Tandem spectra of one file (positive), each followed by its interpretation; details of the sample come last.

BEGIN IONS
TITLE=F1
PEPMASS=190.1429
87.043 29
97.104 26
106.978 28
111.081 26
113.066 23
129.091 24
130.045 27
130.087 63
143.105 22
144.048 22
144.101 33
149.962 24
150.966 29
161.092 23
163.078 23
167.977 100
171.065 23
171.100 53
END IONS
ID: Ion formula probably C9H20NO3+. The call may need more than this one scan. Much of the strong signal is not assigned to this ion. Elutes at 94 s.

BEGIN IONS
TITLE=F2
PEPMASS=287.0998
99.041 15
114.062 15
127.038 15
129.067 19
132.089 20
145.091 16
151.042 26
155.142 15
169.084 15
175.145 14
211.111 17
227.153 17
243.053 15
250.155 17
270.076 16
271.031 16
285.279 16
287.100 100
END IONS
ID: Ion formula probably C13H16N2NaO4+. This ion alone may not settle the call. Much of the strong signal is not assigned to this ion. Elutes at 96 s.

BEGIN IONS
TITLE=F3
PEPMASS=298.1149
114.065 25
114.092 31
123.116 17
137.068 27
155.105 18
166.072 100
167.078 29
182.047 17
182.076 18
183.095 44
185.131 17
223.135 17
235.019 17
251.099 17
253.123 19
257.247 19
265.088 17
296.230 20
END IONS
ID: Ion formula probably C11H16N5O5+. Elutes at 59 s.

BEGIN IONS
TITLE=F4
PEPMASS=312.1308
97.104 9
105.033 7 C7H5O+
107.047 9
120.047 8
151.042 9
162.054 12 C9H8NO2+
179.068 12 C8H9N3O2+•
180.087 100 C7H10N5O+
181.087 8
182.087 8
183.094 8
209.116 9
245.066 7 C11H9N4O3+
268.198 8
277.181 8
302.072 8
310.210 8
312.133 13 C12H18N5O5+ precursor
END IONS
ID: C12H18N5O5+; most likely C12H17N5O5 as [M+H]+. No structure assigned. Confidence 0.85. Elutes at 121 s.
Chance of each structure for C12H17N5O5 [M+H]+: N2,N2-Dimethylguanosine, CN(C)c1nc2c(ncn2C2OC(CO)C(O)C2O)c(=O)[nH]1, p=0.24; OCCNc1ncnc2c1ncn2C1OC(CO)C(O)C1O, p=0.07; something else, p=0.69

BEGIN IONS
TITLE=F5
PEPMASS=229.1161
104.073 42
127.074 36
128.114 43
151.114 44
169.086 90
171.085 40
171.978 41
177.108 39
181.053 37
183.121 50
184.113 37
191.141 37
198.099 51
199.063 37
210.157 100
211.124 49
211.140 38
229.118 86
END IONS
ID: No annotation. Elutes at 112 s.

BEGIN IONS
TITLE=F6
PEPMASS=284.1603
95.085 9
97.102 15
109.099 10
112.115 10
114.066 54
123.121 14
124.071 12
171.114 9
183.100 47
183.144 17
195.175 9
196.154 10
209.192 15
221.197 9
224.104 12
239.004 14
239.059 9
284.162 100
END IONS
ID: By mass alone: 97.102 C7H13+, 95.085 C7H11+. Elutes at 121 s.

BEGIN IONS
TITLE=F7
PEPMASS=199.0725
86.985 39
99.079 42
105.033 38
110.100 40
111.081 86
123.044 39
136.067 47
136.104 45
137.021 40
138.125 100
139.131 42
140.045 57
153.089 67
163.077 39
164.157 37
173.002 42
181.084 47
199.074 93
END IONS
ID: By mass alone: 111.081 C7H11O+. Elutes at 64 s.

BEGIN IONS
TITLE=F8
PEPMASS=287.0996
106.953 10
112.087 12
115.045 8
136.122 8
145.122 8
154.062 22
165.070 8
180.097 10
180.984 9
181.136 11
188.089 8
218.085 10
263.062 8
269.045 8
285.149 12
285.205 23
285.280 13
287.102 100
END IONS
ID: Ion formula probably C13H16N2NaO4+. This ion alone may not settle the call. Elutes at 59 s.

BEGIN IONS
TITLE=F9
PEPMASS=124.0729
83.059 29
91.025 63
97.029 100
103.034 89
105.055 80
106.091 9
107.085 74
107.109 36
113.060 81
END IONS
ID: Ion formula probably C5H11NNaO+. This ion alone may not settle the call. Elutes at 57 s.

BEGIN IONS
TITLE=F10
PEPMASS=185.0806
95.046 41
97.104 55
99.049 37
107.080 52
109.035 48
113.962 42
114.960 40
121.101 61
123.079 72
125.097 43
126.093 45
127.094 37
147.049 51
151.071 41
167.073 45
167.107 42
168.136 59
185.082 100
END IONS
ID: Ion formula probably C9H13O4+. This scan alone may not settle the call. Much of the strong signal is not assigned to this ion. Elutes at 132 s.

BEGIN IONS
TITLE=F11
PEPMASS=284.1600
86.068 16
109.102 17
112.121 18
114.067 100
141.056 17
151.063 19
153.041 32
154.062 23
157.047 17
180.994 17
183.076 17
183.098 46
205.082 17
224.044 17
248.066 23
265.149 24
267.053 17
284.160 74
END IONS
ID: By mass alone: 141.056 C7H9O3+, 109.102 C8H13+. Elutes at 53 s.

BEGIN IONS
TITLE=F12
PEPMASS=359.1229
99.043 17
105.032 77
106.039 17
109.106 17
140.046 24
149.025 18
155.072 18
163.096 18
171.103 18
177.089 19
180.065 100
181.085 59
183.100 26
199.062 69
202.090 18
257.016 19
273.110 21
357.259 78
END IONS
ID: Ion formula probably C18H19N2O6+. This scan alone may not settle the call. Elutes at 136 s.

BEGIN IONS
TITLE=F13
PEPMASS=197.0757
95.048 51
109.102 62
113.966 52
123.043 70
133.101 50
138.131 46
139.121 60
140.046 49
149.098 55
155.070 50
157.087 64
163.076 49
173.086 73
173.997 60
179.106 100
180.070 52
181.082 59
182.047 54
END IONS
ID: By mass alone: 109.102 C8H13+. Elutes at 111 s.

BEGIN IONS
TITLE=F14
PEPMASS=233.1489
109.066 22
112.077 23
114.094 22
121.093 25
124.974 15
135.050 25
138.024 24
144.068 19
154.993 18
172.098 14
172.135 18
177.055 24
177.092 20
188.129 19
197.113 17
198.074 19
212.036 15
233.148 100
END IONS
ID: By mass alone: 172.098 C8H14NO3+, 112.077 C6H10NO+. Elutes at 117 s.

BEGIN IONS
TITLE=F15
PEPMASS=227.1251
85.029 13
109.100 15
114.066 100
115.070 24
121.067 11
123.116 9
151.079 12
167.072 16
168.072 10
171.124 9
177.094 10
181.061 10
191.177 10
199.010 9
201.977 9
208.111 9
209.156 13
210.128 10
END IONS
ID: Possibly a dimer of the ion at 114.066. By mass alone: 114.066 C4H8N3O+. Elutes at 49 s.

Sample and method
Listed for the study as a whole: Homo sapiens, environmental samples
Instrument: maXis
Study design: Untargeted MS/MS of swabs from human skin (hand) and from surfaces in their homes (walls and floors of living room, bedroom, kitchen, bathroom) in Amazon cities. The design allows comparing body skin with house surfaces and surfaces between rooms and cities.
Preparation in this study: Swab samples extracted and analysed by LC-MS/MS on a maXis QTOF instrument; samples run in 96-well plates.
Material: house floor surface
Title: Amazon skin and environmental samples
Keywords: Amazon, skin, environment
